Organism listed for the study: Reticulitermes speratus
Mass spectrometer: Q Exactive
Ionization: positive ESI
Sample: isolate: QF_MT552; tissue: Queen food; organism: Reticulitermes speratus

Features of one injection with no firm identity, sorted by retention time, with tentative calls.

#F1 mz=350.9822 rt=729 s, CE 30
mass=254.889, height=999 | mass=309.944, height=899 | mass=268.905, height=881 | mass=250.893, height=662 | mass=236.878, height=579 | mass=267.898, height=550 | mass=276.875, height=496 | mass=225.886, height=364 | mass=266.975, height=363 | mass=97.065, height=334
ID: Reads as inorganic or metal-containing ion. Confidence 0.80.

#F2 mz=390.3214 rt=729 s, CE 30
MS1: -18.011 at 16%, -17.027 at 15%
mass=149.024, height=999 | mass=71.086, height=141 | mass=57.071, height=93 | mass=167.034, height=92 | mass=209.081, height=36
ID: C21H44NO5+; most likely C21H40O5 as [M+NH4]+. No structure assigned.

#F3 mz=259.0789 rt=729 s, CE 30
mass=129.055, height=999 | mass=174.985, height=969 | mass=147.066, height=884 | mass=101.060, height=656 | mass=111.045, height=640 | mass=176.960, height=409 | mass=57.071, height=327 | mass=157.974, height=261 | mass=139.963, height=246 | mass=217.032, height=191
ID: Formula candidates: C9H16NaO7+ 0.24. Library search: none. The spectrum may be mixed.

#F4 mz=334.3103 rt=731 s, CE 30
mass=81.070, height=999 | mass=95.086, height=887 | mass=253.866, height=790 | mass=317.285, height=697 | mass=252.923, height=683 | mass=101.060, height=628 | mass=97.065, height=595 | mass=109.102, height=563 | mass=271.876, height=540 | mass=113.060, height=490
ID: Best ion formula, uncertain: C22H40NO+. Some main peaks are unassigned, so the spectrum may be mixed. The spectrum may be mixed.

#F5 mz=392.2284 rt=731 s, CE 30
mass=149.024, height=999 [C8H5O3+] | mass=150.027, height=168 | mass=71.086, height=146 [C5H11+] | mass=57.071, height=88 [C4H9+] | mass=167.034, height=87 [C8H7O4+] | mass=209.081, height=32 | mass=191.071, height=22
ID: Best ion formula, uncertain: C18H34NO8+. This spectrum alone may not be enough to confirm it. Confidence 0.58. The spectrum may be mixed.

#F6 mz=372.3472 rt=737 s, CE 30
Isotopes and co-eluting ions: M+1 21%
mass=283.264, height=999 [C18H35O2+ (loss of C4H11NO)] | mass=266.911, height=280 | mass=248.901, height=230 | mass=372.348, height=184 [precursor] | mass=284.267, height=169 | mass=109.102, height=128 [C8H13+] | mass=91.058, height=120 | mass=220.906, height=81 | mass=123.117, height=79 [C9H15+] | mass=95.086, height=75 [C7H11+]
ID: Likely 2-hexadecanoyloxyethyl-(2-hydroxyethyl)-dimethylazanium, CCCCCCCCCCCCCCCC(=O)OCC[N+](C)(C)CCO or a close isomer (C22H46NO3, [M]+). Confidence 0.71.
Structure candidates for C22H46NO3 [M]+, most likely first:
- 2-hexadecanoyloxyethyl-(2-hydroxyethyl)-dimethylazanium, CCCCCCCCCCCCCCCC(=O)OCC[N+](C)(C)CCO, p=71%
- other, p=29%

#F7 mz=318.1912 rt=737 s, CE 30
mass=125.096, height=999 [C8H13O+] | mass=254.889, height=839 | mass=111.117, height=513 [C8H15+] | mass=236.878, height=496 | mass=253.881, height=338 | mass=226.894, height=332 | mass=106.066, height=297 | mass=113.060, height=269 [C6H9O2+] | mass=99.045, height=241 [C5H7O2+] | mass=225.102, height=240
ID: Best ion formula, uncertain: C15H28NO6+. This spectrum alone may not be enough to confirm it. Confidence 0.83. The spectrum may be mixed.

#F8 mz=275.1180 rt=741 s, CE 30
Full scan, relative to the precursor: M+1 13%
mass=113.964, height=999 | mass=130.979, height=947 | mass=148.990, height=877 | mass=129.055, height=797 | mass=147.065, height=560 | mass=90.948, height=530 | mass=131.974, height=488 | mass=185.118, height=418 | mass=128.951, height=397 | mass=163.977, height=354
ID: Likely iron adduct ion: FeC11H25NO3+. Confidence 0.91.

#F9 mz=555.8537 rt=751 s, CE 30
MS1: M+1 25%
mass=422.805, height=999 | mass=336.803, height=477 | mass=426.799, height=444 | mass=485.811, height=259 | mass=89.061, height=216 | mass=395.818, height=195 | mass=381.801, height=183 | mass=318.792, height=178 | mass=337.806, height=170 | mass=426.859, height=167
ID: Reads as inorganic or metal-containing ion. Confidence 0.65.

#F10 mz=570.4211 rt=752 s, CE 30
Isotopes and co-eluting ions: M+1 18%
mass=103.040, height=999 [C4H7O3+] | mass=89.060, height=512 [C4H9O2+] | mass=133.086, height=345 [C6H13O3+] | mass=103.076, height=316 [C5H11O2+] | mass=71.086, height=236 [C5H11+] | mass=69.071, height=198 [C5H9+] | mass=449.037, height=189 | mass=57.071, height=187 [C4H9+] | mass=515.068, height=186 | mass=177.111, height=184
ID: Best ion formula, uncertain: C28H60NO10+. Confidence 0.74.

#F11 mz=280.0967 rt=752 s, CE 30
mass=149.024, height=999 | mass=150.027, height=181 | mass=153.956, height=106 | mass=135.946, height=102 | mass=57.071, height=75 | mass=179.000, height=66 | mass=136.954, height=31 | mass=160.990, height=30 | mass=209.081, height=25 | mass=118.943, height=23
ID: Formula candidates: C17H14NO3+ 0.40. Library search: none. The spectrum may be mixed.

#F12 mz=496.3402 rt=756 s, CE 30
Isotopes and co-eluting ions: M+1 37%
mass=184.074, height=999 [C5H15NO4P+] | mass=86.097, height=65 [C5H12N+] | mass=91.594, height=53 | mass=69.184, height=39 | mass=91.742, height=38 | mass=97.500, height=36 | mass=91.590, height=36 | mass=109.499, height=35 | mass=107.194, height=32 | mass=65.809, height=29
ID: The ion is C24H51NO7P+. Class: Glycerophospholipids. Confidence 0.99.

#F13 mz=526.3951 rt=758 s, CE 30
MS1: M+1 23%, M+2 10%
mass=103.040, height=999 [C4H7O3+] | mass=89.060, height=777 [C4H9O2+] | mass=71.086, height=446 [C5H11+] | mass=57.071, height=348 [C4H9+] | mass=133.087, height=303 [C6H13O3+] | mass=103.076, height=244 [C5H11O2+]
ID: [M+NH4]+ of C26H52O9; a weak lead is CCCCCCCCCCCCOCCOCCOCCOCCOCCOCCOCC(=O)O or something close to it. Class: Carboxylic acids and derivatives. Confidence 0.61.
Structure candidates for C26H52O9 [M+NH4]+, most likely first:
- CCCCCCCCCCCCOCCOCCOCCOCCOCCOCCOCC(=O)O, p=61%
- CCCCCCCCOCCOCCOCCOCCOCCOCCOCC(=O)OC(C)(C)C, p=5%
- other, p=34%

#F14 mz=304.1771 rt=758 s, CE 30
mass=111.117, height=999 [C8H15+] | mass=69.071, height=252 [C5H9+] | mass=112.121, height=82 | mass=199.170, height=74 | mass=71.050, height=23
ID: [M+H]+ of C15H21N5O2; a weak lead is N=C(N)NCCCC1NC(=O)C(Cc2ccccc2)NC1=O or something close to it. This spectrum alone may not be enough to confirm it. Confidence 0.50. The spectrum may be mixed.
Structure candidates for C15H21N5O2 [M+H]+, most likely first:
- N=C(N)NCCCC1NC(=O)C(Cc2ccccc2)NC1=O, p=50%
- other, p=50%

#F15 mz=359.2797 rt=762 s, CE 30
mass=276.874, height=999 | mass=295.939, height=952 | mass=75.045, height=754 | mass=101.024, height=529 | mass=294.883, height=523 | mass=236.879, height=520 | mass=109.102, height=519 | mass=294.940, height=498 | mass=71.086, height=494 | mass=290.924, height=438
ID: Formula: undetermined. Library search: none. The spectrum may be mixed.

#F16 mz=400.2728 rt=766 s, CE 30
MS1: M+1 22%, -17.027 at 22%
mass=107.071, height=999 [C4H11O3+] | mass=89.060, height=391 [C4H9O2+] | mass=296.296, height=163 | mass=114.092, height=160 | mass=297.298, height=121 | mass=57.071, height=101 [C4H9+] | mass=133.086, height=82 [C6H13O3+] | mass=71.086, height=82 [C5H11+] | mass=167.129, height=51 | mass=85.102, height=51 [C6H13+]
ID: [M+NH4]+ of C18H38O6S; a weak lead is 2-(2-tetradecoxyethoxy)ethyl hydrogen sulfate, CCCCCCCCCCCCCCOCCOCCOS(=O)(=O)O or something close to it. Class: Organic sulfuric acids and derivatives. Confidence 0.57.
Structure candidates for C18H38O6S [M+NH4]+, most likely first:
- 2-(2-tetradecoxyethoxy)ethyl hydrogen sulfate, CCCCCCCCCCCCCCOCCOCCOS(=O)(=O)O, p=57%
- other, p=43%

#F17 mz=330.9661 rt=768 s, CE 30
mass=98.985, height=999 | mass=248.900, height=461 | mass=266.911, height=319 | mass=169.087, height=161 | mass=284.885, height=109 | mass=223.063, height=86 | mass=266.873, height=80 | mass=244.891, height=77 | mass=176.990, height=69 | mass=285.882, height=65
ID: Reads as inorganic or metal-containing ion. Confidence 0.80. The spectrum may be mixed.

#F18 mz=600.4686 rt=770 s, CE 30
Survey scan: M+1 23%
mass=89.061, height=999 [C4H9O2+] | mass=133.087, height=417 [C6H13O3+] | mass=71.086, height=348 [C5H11+] | mass=588.958, height=222 | mass=177.112, height=210 | mass=471.186, height=201 | mass=387.900, height=194 | mass=85.947, height=172
ID: [M+NH4]+ of C30H62O10; a weak lead is Polidocanol, CCCCCCCCCCCCOCCOCCOCCOCCOCCOCCOCCOCCOCCO or something close to it. Class: Organooxygen compounds. Confidence 0.56.
Structure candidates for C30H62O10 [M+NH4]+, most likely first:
- Polidocanol, CCCCCCCCCCCCOCCOCCOCCOCCOCCOCCOCCOCCOCCO, p=56%
- CCCCCCCOCCOCCOCCOCCOCCOCCOCCOCCOCCOCCCCC, p=11%
- CCCCCCOCCOCCOCCOCCOCCOCCOCCOCCOCCOCCCCCC, p=3%
- other, p=30%

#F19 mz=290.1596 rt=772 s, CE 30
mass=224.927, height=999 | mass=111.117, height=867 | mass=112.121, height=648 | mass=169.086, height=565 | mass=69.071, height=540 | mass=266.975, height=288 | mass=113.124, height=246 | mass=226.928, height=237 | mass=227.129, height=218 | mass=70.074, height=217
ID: Best ion formula, uncertain: C13H24NO6+. Some main peaks are unassigned, so the spectrum may be mixed. The spectrum may be mixed.

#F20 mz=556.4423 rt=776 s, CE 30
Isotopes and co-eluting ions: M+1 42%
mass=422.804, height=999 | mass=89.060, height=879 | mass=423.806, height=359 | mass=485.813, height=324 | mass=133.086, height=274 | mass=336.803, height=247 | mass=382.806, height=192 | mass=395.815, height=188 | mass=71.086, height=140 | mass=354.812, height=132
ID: Best ion formula, uncertain: C28H62NO9+. Some main peaks are unassigned, so the spectrum may be mixed.

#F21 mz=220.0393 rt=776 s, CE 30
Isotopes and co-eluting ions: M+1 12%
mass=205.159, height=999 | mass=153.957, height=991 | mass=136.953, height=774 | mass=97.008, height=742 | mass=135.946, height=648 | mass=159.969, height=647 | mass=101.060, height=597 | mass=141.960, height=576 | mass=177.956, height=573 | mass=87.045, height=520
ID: Likely iron adduct ion: FeC7H16O4+. Confidence 0.71.

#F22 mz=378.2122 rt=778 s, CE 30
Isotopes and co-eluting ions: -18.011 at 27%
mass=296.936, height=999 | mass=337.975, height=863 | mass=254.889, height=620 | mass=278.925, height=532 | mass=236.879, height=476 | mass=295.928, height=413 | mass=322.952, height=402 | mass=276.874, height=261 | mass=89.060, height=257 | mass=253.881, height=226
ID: Formula: undetermined. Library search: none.

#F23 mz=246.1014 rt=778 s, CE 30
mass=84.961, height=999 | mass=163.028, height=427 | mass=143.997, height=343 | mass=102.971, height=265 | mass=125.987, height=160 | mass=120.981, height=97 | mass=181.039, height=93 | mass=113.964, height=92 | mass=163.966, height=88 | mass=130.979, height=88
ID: Likely calcium adduct ion: CaC9H20NO4+. Confidence 0.85.

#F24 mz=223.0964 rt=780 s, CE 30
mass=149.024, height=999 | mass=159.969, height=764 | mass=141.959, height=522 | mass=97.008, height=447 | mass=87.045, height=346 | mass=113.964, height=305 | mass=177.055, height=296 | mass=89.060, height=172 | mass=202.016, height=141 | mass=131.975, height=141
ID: Likely Diethyl phthalate, CCOC(=O)c1ccccc1C(=O)OCC or a close isomer (C12H14O4, [M+H]+). Some main peaks are unassigned, so the spectrum may be mixed. The spectrum may be mixed.

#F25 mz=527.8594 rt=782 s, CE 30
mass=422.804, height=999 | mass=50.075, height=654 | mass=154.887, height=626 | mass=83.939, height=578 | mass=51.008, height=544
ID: Reads as inorganic or metal-containing ion. Confidence 0.65. The spectrum may be mixed.

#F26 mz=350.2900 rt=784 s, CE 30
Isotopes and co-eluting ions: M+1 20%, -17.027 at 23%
mass=103.040, height=999 [C4H7O3+] | mass=103.076, height=949 [C5H11O2+] | mass=119.071, height=632 [C5H11O3+] | mass=87.045, height=503 [C4H7O2+] | mass=71.086, height=379 [C5H11+] | mass=57.071, height=347 [C4H9+] | mass=107.071, height=325 [C4H11O3+] | mass=309.944, height=313 | mass=254.889, height=283 | mass=85.102, height=278 [C6H13+]
ID: C18H40NO5+; most likely C18H36O5 as [M+NH4]+. No structure assigned. Confidence 0.89.

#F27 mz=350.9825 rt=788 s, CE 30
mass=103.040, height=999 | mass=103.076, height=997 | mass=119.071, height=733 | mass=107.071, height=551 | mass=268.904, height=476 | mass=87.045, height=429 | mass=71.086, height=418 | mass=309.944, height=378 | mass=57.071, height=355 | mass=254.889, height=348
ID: Formula candidates: C10H12BrN2O7+ 0.40. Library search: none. The spectrum may be mixed.

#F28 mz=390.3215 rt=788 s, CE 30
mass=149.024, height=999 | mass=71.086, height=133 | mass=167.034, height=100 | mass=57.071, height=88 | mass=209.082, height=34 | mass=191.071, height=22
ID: C21H44NO5+; most likely C21H40O5 as [M+NH4]+. No structure assigned. The spectrum may be mixed.

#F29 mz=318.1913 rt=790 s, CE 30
mass=125.096, height=999 [C8H13O+] | mass=254.890, height=540 | mass=111.117, height=521 [C8H15+] | mass=253.883, height=434 | mass=236.879, height=431 | mass=132.044, height=361 | mass=106.066, height=299 | mass=213.149, height=250 [C12H21O3+] | mass=69.070, height=236 [C5H9+] | mass=225.102, height=232
ID: Best ion formula, uncertain: C15H28NO6+. A better scan would help confirm this. Confidence 0.76. The spectrum may be mixed.

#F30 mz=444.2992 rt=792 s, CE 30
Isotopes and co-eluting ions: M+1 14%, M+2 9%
mass=89.061, height=999 [C4H9O2+] | mass=133.086, height=481 [C6H13O3+] | mass=151.097, height=474 [C6H15O4+] | mass=71.086, height=123 [C5H11+] | mass=347.316, height=106 [C20H43O4+ (loss of H3NO3S)] | mass=87.045, height=93 [C4H7O2+] | mass=177.113, height=88 [C8H17O4+] | mass=80.055, height=86 | mass=85.102, height=78 [C6H13+] | mass=57.071, height=76 [C4H9+]
ID: [M+NH4]+ of C20H42O7S; a weak lead is 2-[2-(2-tetradecoxyethoxy)ethoxy]ethyl hydrogen sulfate, CCCCCCCCCCCCCCOCCOCCOCCOS(=O)(=O)O or something close to it. Confidence 0.61.
Structure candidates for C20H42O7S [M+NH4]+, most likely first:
- 2-[2-(2-tetradecoxyethoxy)ethoxy]ethyl hydrogen sulfate, CCCCCCCCCCCCCCOCCOCCOCCOS(=O)(=O)O, p=61%
- other, p=39%

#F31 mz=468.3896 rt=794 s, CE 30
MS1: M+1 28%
mass=89.060, height=999 | mass=133.086, height=431 | mass=177.113, height=138 | mass=71.086, height=112 [C5H11+] | mass=85.102, height=106 [C6H13+] | mass=57.071, height=99 [C4H9+] | mass=107.071, height=68 [C4H11O3+] | mass=73.029, height=68 [C3H5O2+] | mass=87.045, height=63 [C4H7O2+] | mass=73.066, height=58 [C4H9O+]
ID: C24H54NO7+; most likely C24H50O7 as [M+NH4]+. No structure assigned. Class: Organooxygen compounds. Confidence 0.83.
Structure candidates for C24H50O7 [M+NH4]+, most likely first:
- Hexaethylene glycol monododecyl ether, CCCCCCCCCCCCOCCOCCOCCOCCOCCOCCO, p=15%
- CCCCCCCCCCC(C)OCCOCCOCCOCCOCCOCCO (in silico), p=5%
- CCCCCCCC(CCCC)OCCOCCOCCOCCOCCOCCO, p=4%
- other, p=76%

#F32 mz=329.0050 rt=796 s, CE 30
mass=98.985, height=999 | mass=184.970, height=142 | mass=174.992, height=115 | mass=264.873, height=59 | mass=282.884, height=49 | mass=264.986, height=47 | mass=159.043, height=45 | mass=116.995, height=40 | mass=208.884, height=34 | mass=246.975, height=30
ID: Reads as inorganic or metal-containing ion. A better scan would help confirm this. Confidence 0.78.

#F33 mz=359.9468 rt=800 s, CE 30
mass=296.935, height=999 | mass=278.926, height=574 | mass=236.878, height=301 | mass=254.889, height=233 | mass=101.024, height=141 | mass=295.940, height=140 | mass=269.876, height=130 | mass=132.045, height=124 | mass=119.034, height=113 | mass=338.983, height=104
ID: Reads as inorganic or metal-containing ion. Confidence 0.80. The spectrum may be mixed.

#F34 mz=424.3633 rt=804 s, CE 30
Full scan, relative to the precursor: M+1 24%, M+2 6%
mass=89.061, height=999 | mass=133.086, height=543 | mass=71.086, height=315 [C5H11+] | mass=57.071, height=240 [C4H9+] | mass=85.102, height=198 [C6H13+] | mass=239.149, height=130 [C10H23O6+] | mass=177.113, height=87 | mass=90.064, height=74 | mass=149.023, height=72 | mass=407.339, height=57
ID: [M+NH4]+ of C22H46O6; a weak lead is Laureth-5, CCCCCCCCCCCCOCCOCCOCCOCCOCCO or something close to it. Class: Organooxygen compounds. Confidence 0.68.
Structure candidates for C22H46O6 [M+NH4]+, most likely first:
- Laureth-5, CCCCCCCCCCCCOCCOCCOCCOCCOCCO, p=68%
- CCCCCC(C)CCCCCOCCOCCOCCOCCOCCO, p=7%
- CCCCCCCCC(C)CCOCCOCCOCCOCCOCCO, p=6%
- CCCCCCC(C)CCCCOCCOCCOCCOCCOCCO, p=3%
- other, p=16%
